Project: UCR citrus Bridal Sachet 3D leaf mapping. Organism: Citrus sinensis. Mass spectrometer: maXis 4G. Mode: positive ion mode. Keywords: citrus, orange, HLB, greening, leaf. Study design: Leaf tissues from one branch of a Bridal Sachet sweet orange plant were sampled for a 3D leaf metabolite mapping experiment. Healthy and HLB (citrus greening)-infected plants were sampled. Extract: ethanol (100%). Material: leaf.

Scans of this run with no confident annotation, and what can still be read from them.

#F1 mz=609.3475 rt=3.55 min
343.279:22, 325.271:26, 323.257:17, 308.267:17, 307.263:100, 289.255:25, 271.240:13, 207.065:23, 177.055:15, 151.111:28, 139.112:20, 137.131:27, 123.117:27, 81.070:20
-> Fragments with one fitting formula: 123.117 C9H15+, 81.070 C6H9+. Formula: undetermined. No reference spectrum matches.

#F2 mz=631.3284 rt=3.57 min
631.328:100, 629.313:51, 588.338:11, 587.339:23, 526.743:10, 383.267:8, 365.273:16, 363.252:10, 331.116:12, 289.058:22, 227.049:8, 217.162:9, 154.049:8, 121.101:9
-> Mass differences fit CO2 to 587.339. Fragments with one fitting formula: 121.101 C9H13+. Formula: undetermined. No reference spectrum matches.

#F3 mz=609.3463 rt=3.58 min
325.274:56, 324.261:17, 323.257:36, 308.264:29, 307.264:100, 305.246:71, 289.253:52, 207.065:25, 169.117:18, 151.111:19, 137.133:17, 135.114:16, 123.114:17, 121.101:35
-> Fragments with one fitting formula: 137.133 C10H17+, 121.101 C9H13+. Formula: undetermined. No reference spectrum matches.

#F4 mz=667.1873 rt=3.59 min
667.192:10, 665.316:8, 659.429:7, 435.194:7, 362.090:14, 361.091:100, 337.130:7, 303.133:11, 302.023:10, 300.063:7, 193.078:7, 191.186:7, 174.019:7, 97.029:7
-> Best ion formula, uncertain: C30H35O17+. Estimated probability 0.62.
Peaks:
- 667.192 precursor
- 361.091 C18H17O8+
- 337.130 C17H21O7+
- 97.029 C5H5O2+

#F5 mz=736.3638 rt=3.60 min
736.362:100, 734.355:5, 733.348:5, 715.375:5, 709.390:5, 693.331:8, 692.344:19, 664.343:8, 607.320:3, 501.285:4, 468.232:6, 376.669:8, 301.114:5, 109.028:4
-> Likely formula C35H51N7O9 ([M+Na]+, ion C35H51N7NaO9+). Class: Carboxylic acids and derivatives. Another ion of the same compound would help confirm this. Estimated probability 0.92.
Peaks:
- 607.320 C30H44N6NaO6+
- 109.028 C6H5O2+

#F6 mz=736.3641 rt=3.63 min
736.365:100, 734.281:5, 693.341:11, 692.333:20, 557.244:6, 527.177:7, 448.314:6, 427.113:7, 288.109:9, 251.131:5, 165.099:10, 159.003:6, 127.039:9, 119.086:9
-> Likely formula C35H51N7O9 ([M+Na]+, ion C35H51N7NaO9+). Another ion of the same compound would help confirm this. Estimated probability 0.90.
Peaks:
- 736.365 precursor
- 165.099 C7H14N2NaO+
- 127.039 C6H7O3+
- 119.086 C9H11+

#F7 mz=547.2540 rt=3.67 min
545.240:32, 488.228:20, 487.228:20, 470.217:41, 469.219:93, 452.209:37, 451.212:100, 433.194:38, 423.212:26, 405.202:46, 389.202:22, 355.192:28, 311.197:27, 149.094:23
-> Best ion formula, uncertain: C29H39O10+. Estimated probability 0.82.
Peaks:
- 487.228 C27H35O8+ loss of C2H4O2
- 469.219 C27H33O7+ loss of C2H6O3
- 451.212 C27H31O6+ loss of C2H8O4
- 423.212 C26H31O5+
- 405.202 C26H29O4+
- 311.197 C21H27O2+

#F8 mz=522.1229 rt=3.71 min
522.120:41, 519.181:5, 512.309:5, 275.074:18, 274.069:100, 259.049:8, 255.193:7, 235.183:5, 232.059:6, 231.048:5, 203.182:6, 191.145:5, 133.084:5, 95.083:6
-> Tentative formulas, best first: C18H29NNaO13S+, score 0.16. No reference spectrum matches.

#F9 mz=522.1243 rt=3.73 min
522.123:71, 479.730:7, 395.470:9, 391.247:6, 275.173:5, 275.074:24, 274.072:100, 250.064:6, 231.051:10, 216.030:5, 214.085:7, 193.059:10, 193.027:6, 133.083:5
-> Tentative formulas, best first: C15H30N3O13P2+, score 0.12. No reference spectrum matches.

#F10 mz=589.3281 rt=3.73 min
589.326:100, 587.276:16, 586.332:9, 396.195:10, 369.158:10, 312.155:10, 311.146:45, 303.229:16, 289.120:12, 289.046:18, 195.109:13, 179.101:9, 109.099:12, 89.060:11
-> Fragments with one fitting formula: 89.060 C4H9O2+. Formula: undetermined. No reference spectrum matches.

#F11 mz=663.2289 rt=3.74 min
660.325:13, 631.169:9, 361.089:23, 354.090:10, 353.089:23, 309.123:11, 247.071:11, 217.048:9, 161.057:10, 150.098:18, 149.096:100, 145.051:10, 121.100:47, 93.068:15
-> Best ion formula, uncertain: C32H39O15+. Estimated probability 0.57.
Peaks:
- 361.089 C18H17O8+
- 309.123 C23H17O+
- 217.048 C12H9O4+
- 149.096 C10H13O+
- 121.100 C9H13+
- 93.068 C7H9+

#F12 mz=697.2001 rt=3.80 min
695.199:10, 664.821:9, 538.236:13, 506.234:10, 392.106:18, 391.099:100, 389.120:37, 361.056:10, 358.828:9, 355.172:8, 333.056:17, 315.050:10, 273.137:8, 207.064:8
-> Best ion formula, uncertain: C31H37O18+. This scan alone may not settle the call. Estimated probability 0.87.
Chance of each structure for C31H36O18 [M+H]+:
- 0.15 COc1cc(-c2oc3c(OC)c(O)c(OC)c(OC)c3c(=O)c2OC2OC(COC(=O)CC(C)(O)CC(=O)O)C(O)C(O)C2O)ccc1O
- 0.85 none of these
Peaks:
- 391.099 C19H19O9+
- 389.120 C20H21O8+
- 361.056 C17H13O9+
- 355.172 C18H27O7+
- 315.050 C16H11O7+
- 207.064 C11H11O4+

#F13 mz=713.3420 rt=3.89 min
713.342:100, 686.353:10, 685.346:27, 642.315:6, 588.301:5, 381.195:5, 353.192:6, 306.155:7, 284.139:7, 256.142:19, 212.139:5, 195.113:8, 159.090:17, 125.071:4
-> Likely formula C37H44N8O7 ([M+H]+, ion C37H45N8O7+). Class: Carboxylic acids and derivatives. This scan alone may not settle the call. Estimated probability 0.93.
Chance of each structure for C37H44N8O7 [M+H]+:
- 0.19 CC1NC(=O)CNC(=O)CNC(=O)C(Cc2ccccc2)NC(=O)C(Cc2c[nH]c3ccccc23)NC(=O)C2CCCN2C(=O)C2CCCN2C1=O (in silico)
- 0.81 none of these
Peaks:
- 713.342 precursor
- 685.346 C36H45N8O6+ loss of CO
- 284.139 C16H18N3O2+
- 212.139 C10H18N3O2+
- 195.113 C10H15N2O2+
- 159.090 C10H11N2+
- 125.071 C6H9N2O+

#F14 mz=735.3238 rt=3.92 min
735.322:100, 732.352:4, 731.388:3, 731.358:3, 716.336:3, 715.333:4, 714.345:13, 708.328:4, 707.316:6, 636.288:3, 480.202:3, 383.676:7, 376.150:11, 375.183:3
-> Best ion formula, uncertain: C37H44N8NaO7+. This scan alone may not settle the call.

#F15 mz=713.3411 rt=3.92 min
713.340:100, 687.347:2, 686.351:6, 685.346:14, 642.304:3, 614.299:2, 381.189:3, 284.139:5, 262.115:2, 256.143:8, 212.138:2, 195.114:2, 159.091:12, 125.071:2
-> Likely formula C37H44N8O7 ([M+H]+, ion C37H45N8O7+). This scan alone may not settle the call. Estimated probability 0.93.
Chance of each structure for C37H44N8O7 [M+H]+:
- 0.19 CC1NC(=O)CNC(=O)CNC(=O)C(Cc2ccccc2)NC(=O)C(Cc2c[nH]c3ccccc23)NC(=O)C2CCCN2C(=O)C2CCCN2C1=O (in silico)
- 0.81 none of these
Peaks:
- 713.340 precursor
- 685.346 C36H45N8O6+ loss of CO
- 642.304 C34H40N7O6+ loss of C3H5NO
- 614.299 C34H40N5O6+ loss of C3H5N3O
- 284.139 C16H18N3O2+
- 256.143 C15H18N3O+
- 212.138 C10H18N3O2+
- 195.114 C15H15+
- 159.091 C10H11N2+
- 125.071 C6H9N2O+

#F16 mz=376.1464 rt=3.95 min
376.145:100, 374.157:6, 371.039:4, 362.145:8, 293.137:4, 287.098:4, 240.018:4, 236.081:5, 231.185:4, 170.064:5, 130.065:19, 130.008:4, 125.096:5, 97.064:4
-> Fragments with one fitting formula: 130.065 C9H8N+. Formula: undetermined. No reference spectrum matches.

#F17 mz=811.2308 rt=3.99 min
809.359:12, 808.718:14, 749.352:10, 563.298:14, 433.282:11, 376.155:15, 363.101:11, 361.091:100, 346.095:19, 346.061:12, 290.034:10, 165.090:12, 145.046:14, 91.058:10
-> Best ion formula, uncertain: C36H43O21+. This scan alone may not settle the call. Estimated probability 0.79.
Peaks:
- 363.101 C25H15O3+
- 361.091 C18H17O8+
- 165.090 C10H13O2+

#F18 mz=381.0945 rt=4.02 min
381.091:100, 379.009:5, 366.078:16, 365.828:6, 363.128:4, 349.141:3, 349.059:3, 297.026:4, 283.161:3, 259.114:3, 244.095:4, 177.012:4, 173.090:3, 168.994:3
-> Best ion formula, uncertain: C19H18NaO7+. This scan alone may not settle the call.

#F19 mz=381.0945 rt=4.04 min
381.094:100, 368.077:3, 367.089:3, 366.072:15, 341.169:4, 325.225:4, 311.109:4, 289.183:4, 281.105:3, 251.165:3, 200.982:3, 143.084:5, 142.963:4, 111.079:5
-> Ion formula C19H18NaO7+; adduct and structure open. This scan alone may not settle the call.

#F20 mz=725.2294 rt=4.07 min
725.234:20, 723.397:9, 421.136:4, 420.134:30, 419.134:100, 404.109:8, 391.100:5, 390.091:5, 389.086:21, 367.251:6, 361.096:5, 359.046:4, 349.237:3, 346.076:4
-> Tentatively Natsudaidain 3-(4-O-3-hydroxy-3-methylglutaroylglucoside), COc1ccc(-c2oc3c(OC)c(OC)c(OC)c(OC)c3c(=O)c2OC2OC(CO)C(OC(=O)CC(C)(O)CC(=O)O)C(O)C2O)cc1OC or a related isomer (C33H40O18, [M+H]+). Class: Flavonoids. Estimated probability 0.52.
Chance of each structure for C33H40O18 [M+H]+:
- 0.43 Natsudaidain 3-(4-O-3-hydroxy-3-methylglutaroylglucoside), COc1ccc(-c2oc3c(OC)c(OC)c(OC)c(OC)c3c(=O)c2OC2OC(CO)C(OC(=O)CC(C)(O)CC(=O)O)C(O)C2O)cc1OC
- 0.36 COc1ccc(-c2oc3c(OC)c(OC)c(OC)c(OC)c3c(=O)c2OC2OC(COC(=O)CC(C)(O)CC(=O)O)C(O)C(O)C2O)cc1OC
- 0.21 none of these
Peaks:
- 725.234 precursor
- 419.134 C21H23O9+
- 391.100 C19H19O9+
- 389.086 C19H17O9+
- 361.096 C11H21O13+

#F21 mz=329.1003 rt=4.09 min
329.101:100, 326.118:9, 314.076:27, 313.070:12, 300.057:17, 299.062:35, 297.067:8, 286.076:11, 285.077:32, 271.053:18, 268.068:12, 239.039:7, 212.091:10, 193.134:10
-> Best ion formula, uncertain: C18H17O6+.

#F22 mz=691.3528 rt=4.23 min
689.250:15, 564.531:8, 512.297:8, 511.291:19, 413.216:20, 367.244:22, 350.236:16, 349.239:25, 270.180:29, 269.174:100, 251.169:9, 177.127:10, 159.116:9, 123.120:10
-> Mass differences fit C6H12O6 to 511.291, C12H20O10 to 367.244. Formula: undetermined. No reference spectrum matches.

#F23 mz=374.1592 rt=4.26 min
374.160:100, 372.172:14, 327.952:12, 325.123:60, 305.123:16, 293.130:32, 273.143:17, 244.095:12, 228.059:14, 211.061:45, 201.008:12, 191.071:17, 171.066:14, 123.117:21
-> Fragments with one fitting formula: 123.117 C9H15+. Formula: undetermined. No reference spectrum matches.

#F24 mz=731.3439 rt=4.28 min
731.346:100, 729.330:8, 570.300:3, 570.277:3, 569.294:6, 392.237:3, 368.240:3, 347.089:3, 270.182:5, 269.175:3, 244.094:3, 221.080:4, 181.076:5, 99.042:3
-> Mass differences fit C6H10O5 to 569.294. Formula: undetermined. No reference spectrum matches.

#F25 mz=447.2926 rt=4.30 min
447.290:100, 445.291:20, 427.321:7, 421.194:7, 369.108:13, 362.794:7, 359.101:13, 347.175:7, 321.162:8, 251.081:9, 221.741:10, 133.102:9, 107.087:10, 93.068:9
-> Best ion formula, uncertain: C21H44NaO8+. Another ion of the same compound would help confirm this.

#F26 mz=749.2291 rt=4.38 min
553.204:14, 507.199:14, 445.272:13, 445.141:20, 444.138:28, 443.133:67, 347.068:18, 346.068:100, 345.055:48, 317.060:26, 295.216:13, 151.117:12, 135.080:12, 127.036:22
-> Best ion formula, uncertain: C33H42NaO18+. This scan alone may not settle the call. Estimated probability 0.82.
Peaks:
- 445.141 C21H26NaO9+
- 135.080 C9H11O+
- 127.036 C4H8NaO3+

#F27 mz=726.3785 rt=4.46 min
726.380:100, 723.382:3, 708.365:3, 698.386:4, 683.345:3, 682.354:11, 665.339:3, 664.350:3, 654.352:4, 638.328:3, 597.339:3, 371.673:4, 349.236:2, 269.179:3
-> Likely formula C34H53N7O9 ([M+Na]+, ion C34H53N7NaO9+). This scan alone may not settle the call. Estimated probability 0.72.
Peaks:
- 726.380 precursor
- 708.365 C34H51N7NaO8+ loss of H2O
- 698.386 C33H53N7NaO8+ loss of CO

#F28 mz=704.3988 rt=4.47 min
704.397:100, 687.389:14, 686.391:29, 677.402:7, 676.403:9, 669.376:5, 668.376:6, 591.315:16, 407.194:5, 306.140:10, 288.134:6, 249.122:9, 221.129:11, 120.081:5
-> Likely formula C34H53N7O9 ([M+H]+, ion C34H54N7O9+). Class: Carboxylic acids and derivatives. Estimated probability 0.86.
Peaks:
- 704.397 precursor
- 686.391 C34H52N7O8+ loss of H2O
- 676.403 C33H54N7O8+ loss of CO
- 668.376 C34H50N7O7+ loss of 2 H2O
- 306.140 C10H20N5O6+
- 288.134 C15H18N3O3+
- 249.122 C13H17N2O3+
- 221.129 C12H17N2O2+
- 120.081 C8H10N+

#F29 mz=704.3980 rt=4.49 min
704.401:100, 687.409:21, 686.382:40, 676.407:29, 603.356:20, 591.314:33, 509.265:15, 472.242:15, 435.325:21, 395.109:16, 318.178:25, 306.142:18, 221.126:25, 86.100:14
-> Likely formula C34H53N7O9 ([M+H]+, ion C34H54N7O9+). Class: Carboxylic acids and derivatives. This scan alone may not settle the call. Estimated probability 0.83.
Peaks:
- 704.401 precursor
- 686.382 C34H52N7O8+ loss of H2O
- 676.407 C33H54N7O8+ loss of CO
- 509.265 C29H37N2O6+
- 395.109 C17H19N2O9+
